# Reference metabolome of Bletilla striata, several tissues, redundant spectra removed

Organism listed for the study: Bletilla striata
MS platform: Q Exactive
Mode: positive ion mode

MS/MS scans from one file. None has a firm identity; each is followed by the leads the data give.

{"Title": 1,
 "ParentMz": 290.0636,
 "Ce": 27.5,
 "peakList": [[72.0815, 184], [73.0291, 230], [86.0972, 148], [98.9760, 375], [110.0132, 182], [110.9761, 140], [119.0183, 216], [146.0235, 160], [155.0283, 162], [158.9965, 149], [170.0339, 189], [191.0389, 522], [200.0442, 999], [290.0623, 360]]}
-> Fragments with one fitting formula: 86.0972 C5H12N+, 73.0291 C3H5O2+, 72.0815 C4H10N+. No formula scored well. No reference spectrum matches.

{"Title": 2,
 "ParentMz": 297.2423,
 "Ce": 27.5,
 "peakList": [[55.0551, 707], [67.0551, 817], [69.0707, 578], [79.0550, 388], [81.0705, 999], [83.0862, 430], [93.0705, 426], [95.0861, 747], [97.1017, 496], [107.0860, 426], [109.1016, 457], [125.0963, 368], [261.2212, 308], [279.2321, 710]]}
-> Probably FA 18:2;O, C18H32O3, as [M+H]+.
Annotated peaks: 55.0551 C4H7+; 67.0551 C5H7+; 69.0707 C5H9+; 79.0550 C6H7+; 81.0705 C6H9+; 83.0862 C6H11+; 93.0705 C7H9+; 95.0861 C7H11+; 97.1017 C7H13+; 107.0860 C8H11+; 109.1016 C8H13+; 125.0963 C8H13O+; 261.2212 C18H29O+; 279.2321 C18H31O2+

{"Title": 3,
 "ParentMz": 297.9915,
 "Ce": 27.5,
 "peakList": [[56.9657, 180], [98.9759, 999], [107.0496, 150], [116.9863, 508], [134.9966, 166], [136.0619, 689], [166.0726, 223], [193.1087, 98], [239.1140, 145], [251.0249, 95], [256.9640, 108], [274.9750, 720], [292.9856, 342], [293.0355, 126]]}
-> Probably not a sample metabolite as such: calcium adduct ion, CaC15H7O3Na+.

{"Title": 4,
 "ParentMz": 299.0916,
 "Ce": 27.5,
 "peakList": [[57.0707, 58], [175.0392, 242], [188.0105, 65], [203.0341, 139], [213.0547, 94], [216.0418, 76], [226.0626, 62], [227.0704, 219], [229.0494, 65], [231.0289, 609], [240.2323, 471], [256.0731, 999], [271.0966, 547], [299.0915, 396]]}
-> [M+H-H2O]+ of C17H16O6; a weak lead is Apaensin, C=C(C)C(O)COc1c2ccoc2c(OC)c2oc(=O)ccc12 or something close to it.
Annotated peaks: 175.0392 C10H7O3+; 203.0341 C11H7O4+; 213.0547 C13H9O3+; 227.0704 C14H11O3+; 229.0494 C13H9O4+; 231.0289 C12H7O5+; 256.0731 C15H12O4+•; 271.0966 C16H15O4+; 299.0915 precursor

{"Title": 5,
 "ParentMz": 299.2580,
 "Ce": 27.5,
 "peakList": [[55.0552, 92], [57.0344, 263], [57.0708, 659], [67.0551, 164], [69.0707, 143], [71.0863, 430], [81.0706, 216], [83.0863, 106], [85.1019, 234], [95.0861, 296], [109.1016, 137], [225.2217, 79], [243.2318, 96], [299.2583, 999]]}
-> Tentatively the lipid MG 15:0 (C18H36O4, [M+H-H2O]+).
Annotated peaks: 55.0552 C4H7+; 57.0344 C3H5O+; 57.0708 C4H9+; 67.0551 C5H7+; 69.0707 C5H9+; 71.0863 C5H11+; 81.0706 C6H9+; 83.0863 C6H11+; 85.1019 C6H13+; 95.0861 C7H11+; 109.1016 C8H13+; 225.2217 C15H29O+; 243.2318 C15H31O2+; 299.2583 precursor

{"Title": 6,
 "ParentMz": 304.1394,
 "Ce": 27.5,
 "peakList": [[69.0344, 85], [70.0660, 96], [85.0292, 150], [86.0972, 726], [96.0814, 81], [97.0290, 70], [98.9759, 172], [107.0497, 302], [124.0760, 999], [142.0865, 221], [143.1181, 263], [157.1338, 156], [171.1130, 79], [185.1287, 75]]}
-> Mass differences fit C6H10O5 to 142.0865, C6H12O6 to 124.0760. Tentative formulas, best first: C13H22NO7+, score 0.66. Under C13H22NO7+: fragments: 107.0497 C7H7O+, 97.0290 C5H5O2+, 85.0292 C4H5O2+, 69.0344 C4H5O+. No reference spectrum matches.

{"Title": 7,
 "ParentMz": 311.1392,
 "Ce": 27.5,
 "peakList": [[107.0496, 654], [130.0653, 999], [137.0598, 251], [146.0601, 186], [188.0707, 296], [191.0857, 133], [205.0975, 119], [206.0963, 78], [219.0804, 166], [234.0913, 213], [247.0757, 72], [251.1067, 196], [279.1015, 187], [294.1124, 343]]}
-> [M+H]+ of C18H18N2O3; a weak lead is O=C(O)C(Cc1c[nH]c2ccccc12)NCc1ccc(O)cc1 or something close to it.
Possible structures for C18H18N2O3 [M+H]+ (probability): O=C(O)C(Cc1c[nH]c2ccccc12)NCc1ccc(O)cc1 (30%); none of these (70%)
Annotated peaks: 107.0496 C7H7O+; 130.0653 C9H8N+; 137.0598 C8H9O2+; 146.0601 C9H8NO+; 188.0707 C11H10NO2+; 191.0857 C15H11+; 205.0975 C11H13N2O2+; 206.0963 C15H12N+; 219.0804 C16H11O+; 234.0913 C16H12NO+; 247.0757 C17H11O2+; 251.1067 C17H15O2+

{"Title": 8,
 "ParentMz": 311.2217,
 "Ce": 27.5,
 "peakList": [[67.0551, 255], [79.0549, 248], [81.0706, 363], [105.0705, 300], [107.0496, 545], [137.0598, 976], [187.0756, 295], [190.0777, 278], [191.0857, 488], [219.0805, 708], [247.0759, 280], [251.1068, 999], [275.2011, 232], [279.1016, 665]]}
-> Best ion formula, uncertain: C18H31O4+.
Annotated peaks: 67.0551 C5H7+; 79.0549 C6H7+; 81.0706 C6H9+; 105.0705 C8H9+; 107.0496 C7H7O+; 137.0598 C8H9O2+; 275.2011 C18H27O2+

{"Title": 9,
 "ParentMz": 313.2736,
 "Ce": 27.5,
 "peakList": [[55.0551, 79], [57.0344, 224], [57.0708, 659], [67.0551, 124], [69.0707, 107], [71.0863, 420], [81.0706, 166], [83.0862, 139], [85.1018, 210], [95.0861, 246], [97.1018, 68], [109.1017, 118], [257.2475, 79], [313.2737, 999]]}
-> Probably MG 16:0, C19H38O4, as [M+H-H2O]+.
Annotated peaks: 55.0551 C4H7+; 57.0344 C3H5O+; 57.0708 C4H9+; 67.0551 C5H7+; 69.0707 C5H9+; 71.0863 C5H11+; 81.0706 C6H9+; 83.0862 C6H11+; 85.1018 C6H13+; 95.0861 C7H11+; 97.1018 C7H13+; 109.1017 C8H13+; 257.2475 C16H33O2+; 313.2737 precursor

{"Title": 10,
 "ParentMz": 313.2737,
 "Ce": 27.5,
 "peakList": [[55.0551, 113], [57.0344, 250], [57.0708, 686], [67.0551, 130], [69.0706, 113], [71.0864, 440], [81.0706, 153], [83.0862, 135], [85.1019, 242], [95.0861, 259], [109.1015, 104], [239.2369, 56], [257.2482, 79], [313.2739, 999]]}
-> Probably MG 16:0, C19H38O4, as [M+H-H2O]+.
Annotated peaks: 55.0551 C4H7+; 57.0344 C3H5O+; 57.0708 C4H9+; 67.0551 C5H7+; 69.0706 C5H9+; 71.0864 C5H11+; 81.0706 C6H9+; 83.0862 C6H11+; 85.1019 C6H13+; 95.0861 C7H11+; 109.1015 C8H13+; 239.2369 C16H31O+; 257.2482 C16H33O2+; 313.2739 precursor

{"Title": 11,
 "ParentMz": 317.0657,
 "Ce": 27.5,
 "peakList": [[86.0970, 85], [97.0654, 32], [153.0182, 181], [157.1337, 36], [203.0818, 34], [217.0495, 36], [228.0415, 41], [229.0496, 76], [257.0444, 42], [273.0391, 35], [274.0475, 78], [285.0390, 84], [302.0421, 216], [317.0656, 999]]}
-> Mass differences fit C2H4O2 to 257.0444. Fragments with one fitting formula: 97.0654 C6H9O+, 86.0970 C5H12N+. Often a marker: 86.0970 (leucine or isoleucine immonium); isomers are possible. No formula scored well. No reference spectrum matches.

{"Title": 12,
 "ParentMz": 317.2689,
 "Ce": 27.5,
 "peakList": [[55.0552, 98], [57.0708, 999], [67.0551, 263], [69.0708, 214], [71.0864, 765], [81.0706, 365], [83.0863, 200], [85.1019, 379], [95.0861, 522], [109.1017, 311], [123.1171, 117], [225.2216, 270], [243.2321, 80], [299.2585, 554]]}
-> Tentatively the lipid MG 15:0 (C18H36O4, [M+H]+).
Annotated peaks: 55.0552 C4H7+; 57.0708 C4H9+; 67.0551 C5H7+; 69.0708 C5H9+; 71.0864 C5H11+; 81.0706 C6H9+; 83.0863 C6H11+; 85.1019 C6H13+; 95.0861 C7H11+; 109.1017 C8H13+; 123.1171 C9H15+; 225.2216 C15H29O+; 243.2321 C15H31O2+; 299.2585 C18H35O3+

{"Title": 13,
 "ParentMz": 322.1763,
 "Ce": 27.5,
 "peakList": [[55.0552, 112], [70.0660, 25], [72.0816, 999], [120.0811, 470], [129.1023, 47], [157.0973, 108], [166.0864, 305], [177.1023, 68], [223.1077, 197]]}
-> [M+H]+ of C16H23N3O4; a weak lead is Val-Gly-Phe, CC(C)C(N)C(=O)NCC(=O)NC(Cc1ccccc1)C(=O)O or something close to it. Class: Polypeptides.
Possible structures for C16H23N3O4 [M+H]+ (probability): Val-Gly-Phe, CC(C)C(N)C(=O)NCC(=O)NC(Cc1ccccc1)C(=O)O (66%); none of these (34%)
Annotated peaks: 55.0552 C4H7+; 72.0816 C4H10N+; 120.0811 C8H10N+; 129.1023 C6H13N2O+; 157.0973 C7H13N2O2+; 166.0864 C9H12NO2+; 177.1023 C10H13N2O+; 223.1077 C11H15N2O3+

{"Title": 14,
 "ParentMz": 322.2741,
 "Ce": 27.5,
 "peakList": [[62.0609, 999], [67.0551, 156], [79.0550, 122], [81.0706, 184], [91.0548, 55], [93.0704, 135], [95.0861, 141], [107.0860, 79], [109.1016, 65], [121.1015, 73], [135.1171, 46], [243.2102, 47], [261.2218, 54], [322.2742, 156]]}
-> Tentatively the lipid NAE 18:3 (C20H35NO2, [M+H]+).
Annotated peaks: 62.0609 C2H8NO+; 67.0551 C5H7+; 79.0550 C6H7+; 81.0706 C6H9+; 91.0548 C7H7+; 93.0704 C7H9+; 95.0861 C7H11+; 107.0860 C8H11+; 109.1016 C8H13+; 121.1015 C9H13+; 135.1171 C10H15+; 261.2218 C18H29O+; 322.2742 precursor

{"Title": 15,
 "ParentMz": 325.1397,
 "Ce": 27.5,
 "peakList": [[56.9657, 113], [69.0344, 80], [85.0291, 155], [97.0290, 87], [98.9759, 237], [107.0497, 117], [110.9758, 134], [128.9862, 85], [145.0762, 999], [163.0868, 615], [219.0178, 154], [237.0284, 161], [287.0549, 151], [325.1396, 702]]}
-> Mass differences fit C6H10O5 to 163.0868, C6H12O6 to 145.0762. Fragments with one fitting formula: 163.0868 C9H11N2O+, 145.0762 C9H9N2+, 107.0497 C7H7O+, 97.0290 C5H5O2+, 85.0291 C4H5O2+. Tentative formulas, best first: C15H21N2O6+, score 0.23. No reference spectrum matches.

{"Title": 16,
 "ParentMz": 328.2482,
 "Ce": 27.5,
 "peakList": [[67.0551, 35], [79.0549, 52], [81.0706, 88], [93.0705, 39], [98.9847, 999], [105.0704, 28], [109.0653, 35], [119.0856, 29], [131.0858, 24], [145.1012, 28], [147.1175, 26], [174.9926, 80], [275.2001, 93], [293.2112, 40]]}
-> Likely formula C18H30O4 ([M+NH4]+, ion C18H34NO4+). Some main peaks are unassigned, so the spectrum may be mixed.

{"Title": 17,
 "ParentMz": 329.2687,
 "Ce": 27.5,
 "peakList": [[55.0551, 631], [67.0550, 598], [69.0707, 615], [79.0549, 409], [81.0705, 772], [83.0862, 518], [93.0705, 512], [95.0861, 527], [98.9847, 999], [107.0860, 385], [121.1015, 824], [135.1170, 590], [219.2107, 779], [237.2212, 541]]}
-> Ion formula C19H37O4+; adduct and structure open. Class: Glycerolipids.
Annotated peaks: 55.0551 C4H7+; 67.0550 C5H7+; 69.0707 C5H9+; 79.0549 C6H7+; 81.0705 C6H9+; 83.0862 C6H11+; 93.0705 C7H9+; 95.0861 C7H11+; 107.0860 C8H11+; 121.1015 C9H13+; 135.1170 C10H15+; 219.2107 C16H27+; 237.2212 C16H29O+

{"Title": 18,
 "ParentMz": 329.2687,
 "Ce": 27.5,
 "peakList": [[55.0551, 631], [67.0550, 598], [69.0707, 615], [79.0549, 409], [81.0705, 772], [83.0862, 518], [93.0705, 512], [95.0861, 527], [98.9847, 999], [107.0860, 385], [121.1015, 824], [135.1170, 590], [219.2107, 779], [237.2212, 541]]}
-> Ion formula C19H37O4+; adduct and structure open. Class: Glycerolipids.
Annotated peaks: 55.0551 C4H7+; 67.0550 C5H7+; 69.0707 C5H9+; 79.0549 C6H7+; 81.0705 C6H9+; 83.0862 C6H11+; 93.0705 C7H9+; 95.0861 C7H11+; 107.0860 C8H11+; 121.1015 C9H13+; 135.1170 C10H15+; 219.2107 C16H27+; 237.2212 C16H29O+

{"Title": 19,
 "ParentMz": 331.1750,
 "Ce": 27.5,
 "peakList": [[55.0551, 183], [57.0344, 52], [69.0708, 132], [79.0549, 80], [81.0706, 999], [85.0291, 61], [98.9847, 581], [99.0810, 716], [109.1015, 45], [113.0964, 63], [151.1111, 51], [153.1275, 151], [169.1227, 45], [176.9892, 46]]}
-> Fragments with one fitting formula: 153.1275 C10H17O+, 113.0964 C7H13O+, 99.0810 C6H11O+, 85.0291 C4H5O2+, 81.0706 C6H9+, 79.0549 C6H7+. No formula scored well. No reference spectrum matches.

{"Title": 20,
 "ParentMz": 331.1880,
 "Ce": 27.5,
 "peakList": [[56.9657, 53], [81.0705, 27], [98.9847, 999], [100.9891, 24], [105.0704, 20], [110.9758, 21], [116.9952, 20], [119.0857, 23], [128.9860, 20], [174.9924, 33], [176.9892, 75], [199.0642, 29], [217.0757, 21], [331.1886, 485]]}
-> Best ion formula, uncertain: C18H28NaO4+.

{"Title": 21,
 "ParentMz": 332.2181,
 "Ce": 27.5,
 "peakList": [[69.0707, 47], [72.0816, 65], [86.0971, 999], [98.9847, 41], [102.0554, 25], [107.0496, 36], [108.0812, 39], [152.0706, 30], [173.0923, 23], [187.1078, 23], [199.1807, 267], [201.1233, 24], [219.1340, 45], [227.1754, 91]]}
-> Likely formula C15H29N3O5 ([M+H]+, ion C15H30N3O5+). Class: Polypeptides.
Possible structures for C15H29N3O5 [M+H]+ (probability): Ile-Ile-Ser, CCC(C)C(N)C(=O)NC(C(=O)NC(CO)C(=O)O)C(C)CC (9%); Ile-Leu-Ser, CCC(C)C(N)C(=O)NC(CC(C)C)C(=O)NC(CO)C(=O)O (8%); Leu-Ile-Ser, CCC(C)C(NC(=O)C(N)CC(C)C)C(=O)NC(CO)C(=O)O (7%); Leu-Leu-Ser, CC(C)CC(N)C(=O)NC(CC(C)C)C(=O)NC(CO)C(=O)O (5%); none of these (71%)
Annotated peaks: 69.0707 C5H9+; 72.0816 C4H10N+; 86.0971 C5H12N+; 199.1807 C11H23N2O+; 219.1340 C9H19N2O4+; 227.1754 C12H23N2O2+

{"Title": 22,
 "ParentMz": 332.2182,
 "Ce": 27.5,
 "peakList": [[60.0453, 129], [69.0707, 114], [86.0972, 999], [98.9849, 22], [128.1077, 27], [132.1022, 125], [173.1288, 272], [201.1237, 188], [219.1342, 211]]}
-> [M+H]+ of C15H29N3O5; a weak lead is Leu-Ser-Ile, CCC(C)C(NC(=O)C(CO)NC(=O)C(N)CC(C)C)C(=O)O or something close to it.
Possible structures for C15H29N3O5 [M+H]+ (probability): Ile-Ser-Ile, CCC(C)C(N)C(=O)NC(CO)C(=O)NC(C(=O)O)C(C)CC (11%); Leu-Ser-Leu, CC(C)CC(N)C(=O)NC(CO)C(=O)NC(CC(C)C)C(=O)O (6%); Ile-Ser-Leu, CCC(C)C(N)C(=O)NC(CO)C(=O)NC(CC(C)C)C(=O)O (4%); Leu-Ser-Ile, CCC(C)C(NC(=O)C(CO)NC(=O)C(N)CC(C)C)C(=O)O (4%); none of these (75%)
Annotated peaks: 60.0453 C2H6NO+; 69.0707 C5H9+; 86.0972 C5H12N+; 132.1022 C6H14NO2+; 173.1288 C8H17N2O2+; 201.1237 C9H17N2O3+; 219.1342 C9H19N2O4+

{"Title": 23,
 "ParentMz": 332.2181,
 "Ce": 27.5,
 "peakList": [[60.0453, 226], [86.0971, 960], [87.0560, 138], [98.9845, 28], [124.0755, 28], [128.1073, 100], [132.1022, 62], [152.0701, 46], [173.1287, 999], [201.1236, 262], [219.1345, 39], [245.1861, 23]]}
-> [M+H]+ of C15H29N3O5; a weak lead is Ser-Ile-Leu, CCC(C)C(NC(=O)C(N)CO)C(=O)NC(CC(C)C)C(=O)O or something close to it. Class: Carboxylic acids and derivatives.
Possible structures for C15H29N3O5 [M+H]+ (probability): Ser-Ile-Ile, CCC(C)C(NC(=O)C(NC(=O)C(N)CO)C(C)CC)C(=O)O (16%); Ser-Ile-Leu, CCC(C)C(NC(=O)C(N)CO)C(=O)NC(CC(C)C)C(=O)O (10%); Ser-Leu-Leu, CC(C)CC(NC(=O)C(CC(C)C)NC(=O)C(N)CO)C(=O)O (4%); Ser-Leu-Ile, CCC(C)C(NC(=O)C(CC(C)C)NC(=O)C(N)CO)C(=O)O (4%); none of these (66%)
Annotated peaks: 60.0453 C2H6NO+; 86.0971 C5H12N+; 87.0560 C3H7N2O+; 128.1073 C7H14NO+; 132.1022 C6H14NO2+; 152.0701 C8H10NO2+; 173.1287 C8H17N2O2+; 201.1236 C9H17N2O3+

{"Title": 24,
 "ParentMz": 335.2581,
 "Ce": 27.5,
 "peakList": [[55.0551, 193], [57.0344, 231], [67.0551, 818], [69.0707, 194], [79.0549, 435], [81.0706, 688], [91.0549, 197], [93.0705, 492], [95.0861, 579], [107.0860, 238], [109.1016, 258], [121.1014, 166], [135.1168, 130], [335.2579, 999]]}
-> Tentatively the lipid MG 18:3 (C21H36O4, [M+H-H2O]+).
Annotated peaks: 55.0551 C4H7+; 57.0344 C3H5O+; 67.0551 C5H7+; 69.0707 C5H9+; 79.0549 C6H7+; 81.0706 C6H9+; 91.0549 C7H7+; 93.0705 C7H9+; 95.0861 C7H11+; 107.0860 C8H11+; 109.1016 C8H13+; 121.1014 C9H13+; 135.1168 C10H15+; 335.2579 precursor

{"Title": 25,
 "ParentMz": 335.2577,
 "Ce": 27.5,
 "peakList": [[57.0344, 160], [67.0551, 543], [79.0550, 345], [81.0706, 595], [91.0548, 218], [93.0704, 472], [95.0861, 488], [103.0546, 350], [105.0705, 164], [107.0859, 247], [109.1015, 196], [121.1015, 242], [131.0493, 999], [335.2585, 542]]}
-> Tentatively the lipid MG 18:3 (C21H36O4, [M+H-H2O]+).
Annotated peaks: 57.0344 C3H5O+; 67.0551 C5H7+; 79.0550 C6H7+; 81.0706 C6H9+; 91.0548 C7H7+; 93.0704 C7H9+; 95.0861 C7H11+; 103.0546 C8H7+; 105.0705 C8H9+; 107.0859 C8H11+; 109.1015 C8H13+; 121.1015 C9H13+; 131.0493 C9H7O+; 335.2585 precursor

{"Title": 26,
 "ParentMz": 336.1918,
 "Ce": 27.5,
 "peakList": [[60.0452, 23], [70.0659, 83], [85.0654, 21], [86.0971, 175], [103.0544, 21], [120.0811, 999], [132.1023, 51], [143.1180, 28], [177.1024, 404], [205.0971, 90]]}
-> Likely formula C17H25N3O4 ([M+H]+, ion C17H26N3O4+).
Possible structures for C17H25N3O4 [M+H]+ (probability): Gly-Phe-Leu, CC(C)CC(NC(=O)C(Cc1ccccc1)NC(=O)CN)C(=O)O (20%); Gly-Phe-Ile, CCC(C)C(NC(=O)C(Cc1ccccc1)NC(=O)CN)C(=O)O (6%); Phe-Gly-Leu, CC(C)CC(NC(=O)CNC(=O)C(N)Cc1ccccc1)C(=O)O (3%); none of these (71%)
Annotated peaks: 70.0659 C4H8N+; 86.0971 C5H12N+; 120.0811 C8H10N+; 132.1023 C6H14NO2+; 177.1024 C10H13N2O+; 205.0971 C11H13N2O2+

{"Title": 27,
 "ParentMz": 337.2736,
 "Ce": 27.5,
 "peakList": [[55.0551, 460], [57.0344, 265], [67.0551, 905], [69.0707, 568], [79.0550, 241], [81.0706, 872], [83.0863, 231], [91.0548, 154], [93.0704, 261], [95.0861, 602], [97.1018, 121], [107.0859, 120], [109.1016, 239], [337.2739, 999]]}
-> Probably MG 18:2, C21H38O4, as [M+H-H2O]+.
Annotated peaks: 55.0551 C4H7+; 57.0344 C3H5O+; 67.0551 C5H7+; 69.0707 C5H9+; 79.0550 C6H7+; 81.0706 C6H9+; 83.0863 C6H11+; 91.0548 C7H7+; 93.0704 C7H9+; 95.0861 C7H11+; 97.1018 C7H13+; 107.0859 C8H11+; 109.1016 C8H13+; 337.2739 precursor

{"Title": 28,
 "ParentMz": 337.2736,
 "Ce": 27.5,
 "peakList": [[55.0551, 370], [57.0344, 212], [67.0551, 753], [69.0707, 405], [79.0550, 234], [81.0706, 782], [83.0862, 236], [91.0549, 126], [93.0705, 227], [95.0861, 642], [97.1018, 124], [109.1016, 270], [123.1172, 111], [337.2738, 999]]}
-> Probably MG 18:2, C21H38O4, as [M+H-H2O]+.
Annotated peaks: 55.0551 C4H7+; 57.0344 C3H5O+; 67.0551 C5H7+; 69.0707 C5H9+; 79.0550 C6H7+; 81.0706 C6H9+; 83.0862 C6H11+; 91.0549 C7H7+; 93.0705 C7H9+; 95.0861 C7H11+; 97.1018 C7H13+; 109.1016 C8H13+; 123.1172 C9H15+; 337.2738 precursor

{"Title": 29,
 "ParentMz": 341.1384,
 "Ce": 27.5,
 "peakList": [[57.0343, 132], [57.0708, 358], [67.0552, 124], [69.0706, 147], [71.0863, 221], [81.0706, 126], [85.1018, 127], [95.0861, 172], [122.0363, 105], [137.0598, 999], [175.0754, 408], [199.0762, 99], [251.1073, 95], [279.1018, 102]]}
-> Likely formula C20H20O5 ([M+H]+, ion C20H21O5+).
Annotated peaks: 57.0343 C3H5O+; 57.0708 C4H9+; 67.0552 C5H7+; 69.0706 C5H9+; 71.0863 C5H11+; 81.0706 C6H9+; 85.1018 C6H13+; 95.0861 C7H11+; 122.0363 C7H6O2+•; 137.0598 C8H9O2+; 175.0754 C11H11O2+; 199.0762 C13H11O2+; 251.1073 C17H15O2+; 279.1018 C18H15O3+
